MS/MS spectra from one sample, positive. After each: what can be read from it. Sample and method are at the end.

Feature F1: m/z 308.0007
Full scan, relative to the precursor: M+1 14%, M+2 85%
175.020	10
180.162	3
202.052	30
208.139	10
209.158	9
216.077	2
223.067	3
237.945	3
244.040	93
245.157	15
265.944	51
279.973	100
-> Reads as inorganic or metal-containing ion. A better scan would help confirm this. (p = 0.78). Eluted at 60 s. CE 35.

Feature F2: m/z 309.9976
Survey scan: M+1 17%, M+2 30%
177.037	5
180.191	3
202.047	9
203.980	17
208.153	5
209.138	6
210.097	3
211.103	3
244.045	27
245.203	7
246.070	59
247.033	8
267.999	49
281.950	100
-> Reads as inorganic or metal-containing ion. A better scan would help confirm this. (p = 0.78). Eluted at 61 s. CE 35.

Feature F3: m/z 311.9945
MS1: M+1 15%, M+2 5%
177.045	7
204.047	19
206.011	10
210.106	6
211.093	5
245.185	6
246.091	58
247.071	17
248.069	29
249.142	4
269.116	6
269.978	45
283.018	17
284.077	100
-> Reads as inorganic or metal-containing ion. A better scan would help confirm this. (p = 0.78). Eluted at 60 s. CE 35.

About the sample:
Study organism: Brassica oleracea var. capitata
Acquired on: LTQ-FT (Thermo Fisher Scientific)
This injection: tissue: leaf; cultivar: K7-705; organism: Brassica oleracea var. capitata
Data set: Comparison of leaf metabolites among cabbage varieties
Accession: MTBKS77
